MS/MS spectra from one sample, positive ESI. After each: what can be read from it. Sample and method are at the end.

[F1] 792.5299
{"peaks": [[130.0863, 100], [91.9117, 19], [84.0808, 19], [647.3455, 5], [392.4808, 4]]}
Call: By mass alone: 130.0863 C6H12NO2+, 84.0808 C5H10N+. Possible markers: 84.0808 (lysine or pipecolate immonium). No formula scored well. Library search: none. It comes off at 10.6 min.

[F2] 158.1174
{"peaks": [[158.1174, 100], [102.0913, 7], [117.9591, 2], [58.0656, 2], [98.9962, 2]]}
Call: C8H16NO2+; most likely C8H15NO2 as [M+H]+. No structure assigned. It comes off at 10.7 min.
Assigned peaks: 58.0656: C3H8N+ | 102.0913: C5H12NO+ (loss of C3H4O) | 158.1174: precursor

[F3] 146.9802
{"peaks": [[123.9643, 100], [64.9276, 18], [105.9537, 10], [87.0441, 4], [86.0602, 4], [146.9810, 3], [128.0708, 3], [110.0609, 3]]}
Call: Probably not a sample metabolite as such: magnesium adduct ion, MgC2H4N2O2Cl+. It comes off at 11.0 min.

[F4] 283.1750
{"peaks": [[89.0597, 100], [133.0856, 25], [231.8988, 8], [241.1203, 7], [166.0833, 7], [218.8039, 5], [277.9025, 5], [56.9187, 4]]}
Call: [M+H]+ of C12H26O7; best candidate, uncertain: Hexaethylene glycol, OCCOCCOCCOCCOCCOCCO. Likely class: Organooxygen compounds. It comes off at 11.7 min.
Assigned peaks: 89.0597: C4H9O2+ | 133.0856: C6H13O3+
Ranked candidates for C12H26O7 [M+H]+: Hexaethylene glycol, OCCOCCOCCOCCOCCOCCO (0.64) | none of these (0.36)

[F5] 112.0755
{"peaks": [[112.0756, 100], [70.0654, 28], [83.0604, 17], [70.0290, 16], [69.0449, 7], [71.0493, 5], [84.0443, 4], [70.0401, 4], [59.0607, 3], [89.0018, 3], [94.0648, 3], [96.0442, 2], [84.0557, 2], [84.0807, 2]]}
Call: C6H10NO+; most likely C6H9NO as [M+H]+. No structure assigned. It comes off at 11.7 min.
Assigned peaks: 70.0290: C3H4NO+ (loss of C3H6) | 70.0654: C4H8N+ (loss of C2H2O) | 71.0493: C4H7O+ (loss of C2H3N) | 84.0443: C4H6NO+ (loss of C2H4) | 84.0807: C5H10N+ (loss of CO) | 94.0648: C6H8N+ (loss of H2O) | 96.0442: C5H6NO+ (loss of CH4) | 112.0756: precursor

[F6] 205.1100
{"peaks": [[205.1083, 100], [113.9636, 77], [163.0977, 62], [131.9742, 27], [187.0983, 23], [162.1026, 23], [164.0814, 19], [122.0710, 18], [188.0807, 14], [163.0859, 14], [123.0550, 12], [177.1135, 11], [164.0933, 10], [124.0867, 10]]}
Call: By mass alone: 163.0977 C8H11N4+, 162.1026 C9H12N3+, 124.0867 C6H10N3+, 123.0550 C6H7N2O+, 122.0710 C6H8N3+. No formula scored well. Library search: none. It comes off at 11.7 min.

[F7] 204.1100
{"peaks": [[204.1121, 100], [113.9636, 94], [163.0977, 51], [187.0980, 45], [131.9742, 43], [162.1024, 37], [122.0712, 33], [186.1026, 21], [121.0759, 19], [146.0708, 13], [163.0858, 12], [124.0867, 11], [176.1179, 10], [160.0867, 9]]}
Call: By mass alone: 163.0977 C8H11N4+, 162.1024 C9H12N3+, 160.0867 C9H10N3+, 146.0708 C8H8N3+, 124.0867 C6H10N3+, 122.0712 C6H8N3+, 121.0759 C7H9N2+. No formula scored well. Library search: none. It comes off at 11.8 min.

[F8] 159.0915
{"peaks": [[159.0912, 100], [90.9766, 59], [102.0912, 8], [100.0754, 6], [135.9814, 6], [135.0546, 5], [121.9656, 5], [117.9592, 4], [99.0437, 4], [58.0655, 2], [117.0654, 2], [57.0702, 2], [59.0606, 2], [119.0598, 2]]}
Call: Reads as inorganic or metal-containing ion. It comes off at 11.8 min.

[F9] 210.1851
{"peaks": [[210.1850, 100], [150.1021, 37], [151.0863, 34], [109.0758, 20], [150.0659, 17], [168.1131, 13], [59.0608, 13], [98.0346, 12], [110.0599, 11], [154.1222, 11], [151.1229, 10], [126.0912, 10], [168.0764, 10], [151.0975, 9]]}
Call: Tentative composition C13H24NO+. The call may need more than this one scan. It comes off at 11.8 min.

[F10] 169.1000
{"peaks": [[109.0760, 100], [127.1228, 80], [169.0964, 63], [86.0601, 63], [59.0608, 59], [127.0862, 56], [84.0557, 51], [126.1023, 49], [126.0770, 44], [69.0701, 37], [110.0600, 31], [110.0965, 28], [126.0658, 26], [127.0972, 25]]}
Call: By mass alone: 69.0701 C5H9+. No formula scored well. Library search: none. It comes off at 11.8 min.

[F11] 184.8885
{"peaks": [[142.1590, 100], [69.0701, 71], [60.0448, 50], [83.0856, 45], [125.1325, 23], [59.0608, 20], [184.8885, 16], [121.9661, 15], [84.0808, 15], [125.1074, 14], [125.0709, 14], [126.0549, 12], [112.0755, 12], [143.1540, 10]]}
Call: No formula scored well. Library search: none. It comes off at 11.8 min.

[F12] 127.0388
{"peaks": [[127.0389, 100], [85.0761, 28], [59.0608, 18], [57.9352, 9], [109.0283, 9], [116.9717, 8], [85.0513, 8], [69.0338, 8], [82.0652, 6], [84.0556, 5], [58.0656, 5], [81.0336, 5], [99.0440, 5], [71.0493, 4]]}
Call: Ion formula C6H7O3+; adduct and structure open. It comes off at 11.8 min.

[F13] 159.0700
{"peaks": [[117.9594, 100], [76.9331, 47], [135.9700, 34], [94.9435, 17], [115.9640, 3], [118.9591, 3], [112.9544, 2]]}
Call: Reads as inorganic or metal-containing ion. It comes off at 11.9 min.

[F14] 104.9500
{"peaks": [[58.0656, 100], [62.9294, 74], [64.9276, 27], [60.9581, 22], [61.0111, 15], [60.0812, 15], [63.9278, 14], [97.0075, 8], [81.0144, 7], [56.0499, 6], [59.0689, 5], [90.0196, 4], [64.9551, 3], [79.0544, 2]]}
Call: Reads as inorganic or metal-containing ion. It comes off at 11.9 min.

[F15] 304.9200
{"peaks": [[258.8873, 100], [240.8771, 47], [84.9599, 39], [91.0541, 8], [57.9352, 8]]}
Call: Reads as inorganic or metal-containing ion. It comes off at 11.9 min.

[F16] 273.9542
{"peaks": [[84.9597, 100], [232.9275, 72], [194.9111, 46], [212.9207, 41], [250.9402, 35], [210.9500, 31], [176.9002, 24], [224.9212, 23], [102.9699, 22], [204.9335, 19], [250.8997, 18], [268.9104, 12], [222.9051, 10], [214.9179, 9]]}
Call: Reads as inorganic or metal-containing ion. It comes off at 12.0 min.

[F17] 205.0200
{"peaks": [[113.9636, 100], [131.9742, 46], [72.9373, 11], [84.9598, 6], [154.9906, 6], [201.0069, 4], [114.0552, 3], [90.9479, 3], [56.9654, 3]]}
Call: Reads as inorganic or metal-containing ion. It comes off at 12.0 min.

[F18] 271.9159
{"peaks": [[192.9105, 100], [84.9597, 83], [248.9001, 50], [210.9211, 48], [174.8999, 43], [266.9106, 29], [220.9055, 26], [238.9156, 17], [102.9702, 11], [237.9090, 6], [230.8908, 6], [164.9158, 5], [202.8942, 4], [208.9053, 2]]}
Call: Reads as inorganic or metal-containing ion. It comes off at 12.0 min.

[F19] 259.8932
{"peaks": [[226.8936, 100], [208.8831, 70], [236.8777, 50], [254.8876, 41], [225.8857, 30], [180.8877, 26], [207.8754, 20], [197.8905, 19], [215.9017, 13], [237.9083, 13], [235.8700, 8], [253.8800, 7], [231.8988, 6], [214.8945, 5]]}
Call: Reads as inorganic or metal-containing ion. It comes off at 12.1 min.

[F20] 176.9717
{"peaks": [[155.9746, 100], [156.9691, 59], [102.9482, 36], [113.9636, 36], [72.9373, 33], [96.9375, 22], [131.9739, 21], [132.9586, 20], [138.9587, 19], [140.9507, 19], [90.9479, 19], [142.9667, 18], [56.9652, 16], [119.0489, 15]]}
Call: Reads as inorganic or metal-containing ion. It comes off at 12.2 min.

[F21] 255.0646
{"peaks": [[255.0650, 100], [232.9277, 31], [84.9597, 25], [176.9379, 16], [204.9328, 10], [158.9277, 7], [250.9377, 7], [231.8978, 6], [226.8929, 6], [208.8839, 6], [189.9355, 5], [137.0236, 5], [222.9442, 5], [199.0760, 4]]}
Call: Reads as inorganic or metal-containing ion. It comes off at 12.2 min.

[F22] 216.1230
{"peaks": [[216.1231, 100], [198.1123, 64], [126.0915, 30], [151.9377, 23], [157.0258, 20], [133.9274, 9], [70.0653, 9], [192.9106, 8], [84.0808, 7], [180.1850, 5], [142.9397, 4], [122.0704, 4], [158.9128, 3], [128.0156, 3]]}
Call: Tentative composition C10H18NO4+. It comes off at 12.2 min.
Assigned peaks: 70.0653: C4H8N+ | 84.0808: C5H10N+ | 126.0915: C7H12NO+ (loss of C3H6O3) | 198.1123: C10H16NO3+ (loss of H2O) | 216.1231: precursor

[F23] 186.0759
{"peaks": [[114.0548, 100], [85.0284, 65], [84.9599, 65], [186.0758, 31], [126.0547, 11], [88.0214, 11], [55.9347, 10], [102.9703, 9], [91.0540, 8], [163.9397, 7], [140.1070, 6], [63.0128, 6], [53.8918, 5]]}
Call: Tentative composition C8H12NO4+. It comes off at 12.2 min.
Assigned peaks: 85.0284: C4H5O2+ | 91.0540: C7H7+ (loss of CH5NO4) | 114.0548: C5H8NO2+ (loss of C3H4O2) | 126.0547: C6H8NO2+ (loss of C2H4O2) | 186.0758: precursor

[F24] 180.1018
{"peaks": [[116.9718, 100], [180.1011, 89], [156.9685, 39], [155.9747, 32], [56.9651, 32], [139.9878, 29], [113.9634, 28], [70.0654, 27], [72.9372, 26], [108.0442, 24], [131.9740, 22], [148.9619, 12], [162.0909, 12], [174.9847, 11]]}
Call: Tentative composition C10H14NO2+. This scan alone may not settle the call. Much of the strong signal is not assigned to this ion. It comes off at 12.3 min.

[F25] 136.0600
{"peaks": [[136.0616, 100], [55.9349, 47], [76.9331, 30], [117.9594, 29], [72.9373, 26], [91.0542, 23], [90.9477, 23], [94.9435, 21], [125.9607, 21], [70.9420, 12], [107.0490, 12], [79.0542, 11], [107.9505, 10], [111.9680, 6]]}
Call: No formula scored well. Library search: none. It comes off at 12.3 min.

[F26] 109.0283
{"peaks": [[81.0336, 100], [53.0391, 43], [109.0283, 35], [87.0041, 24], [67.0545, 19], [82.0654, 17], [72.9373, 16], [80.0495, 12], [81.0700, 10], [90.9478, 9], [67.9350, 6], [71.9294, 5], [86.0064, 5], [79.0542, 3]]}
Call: [M+H-H2O]+ of C6H6O3; a weak lead is 5-Hydroxymethyl-2-furancarboxaldehyde, O=Cc1ccc(CO)o1 or something close to it. It comes off at 12.3 min.
Assigned peaks: 53.0391: C4H5+ (loss of C2O2) | 81.0336: C5H5O+ (loss of CO) | 109.0283: precursor
Ranked candidates: 5-Hydroxymethyl-2-furancarboxaldehyde, O=Cc1ccc(CO)o1 as [M+H-H2O]+ (0.27) | 1,4-benzoquinone, O=C1C=CC(=O)C=C1 as [M+H]+ (0.04) | none of these (0.69)

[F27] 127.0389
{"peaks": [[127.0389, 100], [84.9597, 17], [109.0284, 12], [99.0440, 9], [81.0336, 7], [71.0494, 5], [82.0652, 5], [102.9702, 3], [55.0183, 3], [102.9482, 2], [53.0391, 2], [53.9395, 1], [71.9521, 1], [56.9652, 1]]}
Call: Tentative composition C6H7O3+. It comes off at 12.3 min.
Assigned peaks: 53.0391: C4H5+ (loss of C2H2O3) | 55.0183: C3H3O+ (loss of C3H4O2) | 71.0494: C4H7O+ (loss of C2O2) | 81.0336: C5H5O+ (loss of CH2O2) | 99.0440: C5H7O2+ (loss of CO) | 109.0284: C6H5O2+ (loss of H2O) | 127.0389: precursor

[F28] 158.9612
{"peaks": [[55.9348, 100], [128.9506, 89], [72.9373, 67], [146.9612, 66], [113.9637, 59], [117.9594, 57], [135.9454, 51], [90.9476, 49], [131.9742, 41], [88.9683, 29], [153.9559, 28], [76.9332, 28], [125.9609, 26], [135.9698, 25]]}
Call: Reads as inorganic or metal-containing ion. It comes off at 12.4 min.

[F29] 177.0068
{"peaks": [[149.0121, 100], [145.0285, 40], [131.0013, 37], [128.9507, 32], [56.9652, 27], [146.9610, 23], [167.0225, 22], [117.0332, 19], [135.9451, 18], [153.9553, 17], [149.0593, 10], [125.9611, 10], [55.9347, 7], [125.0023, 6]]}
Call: Probably not a sample metabolite as such: iron adduct ion, FeC2H9N4O2+. It comes off at 12.4 min.

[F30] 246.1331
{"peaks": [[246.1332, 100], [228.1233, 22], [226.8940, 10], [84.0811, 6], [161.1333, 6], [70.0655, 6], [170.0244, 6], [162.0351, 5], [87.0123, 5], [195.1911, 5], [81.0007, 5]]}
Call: Tentative composition C11H20NO5+. It comes off at 12.4 min.

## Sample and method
Source given for the study: C57BL/6N
Acquired on: Q Exactive
Preparation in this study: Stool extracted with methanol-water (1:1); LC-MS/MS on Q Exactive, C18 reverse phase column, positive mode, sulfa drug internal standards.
Sample metadata: material: control food; method: C18 reverse phase, positive mode, Q Exactive; latitude and longitude as deposited: 42.06 N, 87.67 W; time: surgery; extract: methanol-water (1:1)
Project: ONR Primary - Stool
Tags: sleep, GNPS, ONR, Stool, Metabolomics
